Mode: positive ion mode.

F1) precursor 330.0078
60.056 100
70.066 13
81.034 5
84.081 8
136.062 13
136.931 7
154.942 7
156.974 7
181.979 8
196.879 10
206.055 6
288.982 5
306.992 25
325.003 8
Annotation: Fragments with one fitting formula: 84.081 C5H10N+, 81.034 C5H5O+, 70.066 C4H8N+. Retention 21 s.

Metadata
Organism: Mus musculus
MS platform: Q Exactive
Extract: methanol-water (1:1)
Material: heart slices
Latitude and longitude as deposited: 35.19 N, 97.44 W
Method: C8 column, positive mode, Q Exactive
Title: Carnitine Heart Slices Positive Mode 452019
